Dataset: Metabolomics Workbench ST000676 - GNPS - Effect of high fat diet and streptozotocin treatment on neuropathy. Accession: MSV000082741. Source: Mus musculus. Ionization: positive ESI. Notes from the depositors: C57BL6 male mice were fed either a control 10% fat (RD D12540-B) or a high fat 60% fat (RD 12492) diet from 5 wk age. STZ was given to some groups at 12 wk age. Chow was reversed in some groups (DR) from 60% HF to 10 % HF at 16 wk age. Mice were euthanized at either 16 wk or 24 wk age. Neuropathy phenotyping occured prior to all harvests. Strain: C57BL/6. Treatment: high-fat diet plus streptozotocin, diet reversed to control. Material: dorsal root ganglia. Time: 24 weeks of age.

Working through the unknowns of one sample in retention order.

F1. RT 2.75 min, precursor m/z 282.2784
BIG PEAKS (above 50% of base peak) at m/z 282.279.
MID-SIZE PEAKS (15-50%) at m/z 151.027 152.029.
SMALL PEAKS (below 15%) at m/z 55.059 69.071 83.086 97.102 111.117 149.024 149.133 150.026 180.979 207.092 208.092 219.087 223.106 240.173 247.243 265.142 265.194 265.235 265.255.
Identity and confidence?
Composition C18H36NO+; not identified further. This scan alone may not settle the call.

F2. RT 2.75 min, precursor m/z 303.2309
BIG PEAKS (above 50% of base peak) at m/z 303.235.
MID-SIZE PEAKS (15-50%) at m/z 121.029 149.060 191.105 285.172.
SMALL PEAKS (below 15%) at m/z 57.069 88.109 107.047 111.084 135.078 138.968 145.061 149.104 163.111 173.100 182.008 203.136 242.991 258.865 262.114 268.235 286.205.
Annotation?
Likely formula C20H30O2 ([M+H]+, ion C20H31O2+).

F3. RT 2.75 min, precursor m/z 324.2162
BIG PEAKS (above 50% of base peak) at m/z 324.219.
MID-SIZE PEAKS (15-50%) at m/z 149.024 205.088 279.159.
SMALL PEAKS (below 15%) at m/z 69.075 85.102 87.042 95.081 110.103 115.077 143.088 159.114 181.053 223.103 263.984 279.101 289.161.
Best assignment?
Composition C18H30NO4+; not identified further. This scan alone may not settle the call.
Peak formulas, by exact mass: 85.102: C6H13+; 149.024: C8H5O3+ loss of C10H25NO; 279.159: C16H23O4+ loss of C2H7N; 324.219: C18H30NO4+ (precursor)

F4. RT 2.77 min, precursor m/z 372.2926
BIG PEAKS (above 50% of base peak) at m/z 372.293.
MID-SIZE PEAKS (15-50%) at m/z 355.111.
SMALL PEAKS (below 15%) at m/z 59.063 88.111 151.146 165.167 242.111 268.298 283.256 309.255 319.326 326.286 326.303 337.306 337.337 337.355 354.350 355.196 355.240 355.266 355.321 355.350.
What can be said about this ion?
Neutral losses: NH3 to 355.266, CH2O2 to 326.286. Fragments with one fitting formula: 88.111 C5H14N+.

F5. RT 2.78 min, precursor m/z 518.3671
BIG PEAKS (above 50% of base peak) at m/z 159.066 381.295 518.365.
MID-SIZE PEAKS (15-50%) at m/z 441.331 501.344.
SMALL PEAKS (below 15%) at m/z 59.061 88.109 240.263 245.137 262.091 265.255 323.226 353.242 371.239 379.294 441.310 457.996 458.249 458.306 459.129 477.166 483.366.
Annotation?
Fragments with one fitting formula: 59.061 C2H7N2+. Candidate ion formulas, none certain: C26H49N5NaO4+ (72% of fragment height).

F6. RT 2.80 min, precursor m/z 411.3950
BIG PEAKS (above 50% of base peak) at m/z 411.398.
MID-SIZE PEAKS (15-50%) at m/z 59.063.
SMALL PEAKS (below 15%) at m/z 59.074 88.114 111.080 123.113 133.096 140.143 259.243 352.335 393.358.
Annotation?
Fragments with one fitting formula: 140.143 C9H18N+, 133.096 C5H13N2O2+.

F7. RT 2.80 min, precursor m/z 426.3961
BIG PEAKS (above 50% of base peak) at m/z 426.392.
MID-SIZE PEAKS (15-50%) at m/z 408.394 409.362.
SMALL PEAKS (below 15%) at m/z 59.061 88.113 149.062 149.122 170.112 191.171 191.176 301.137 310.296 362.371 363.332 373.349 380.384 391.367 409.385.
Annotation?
Best ion formula, uncertain: C26H52NO3+. This scan alone may not settle the call.

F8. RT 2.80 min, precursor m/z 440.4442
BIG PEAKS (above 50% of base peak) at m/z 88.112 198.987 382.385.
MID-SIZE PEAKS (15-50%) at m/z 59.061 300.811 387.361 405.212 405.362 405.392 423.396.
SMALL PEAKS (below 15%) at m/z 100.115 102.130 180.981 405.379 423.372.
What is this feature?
Fragments with one fitting formula: 88.112 C5H14N+, 59.061 C2H7N2+.
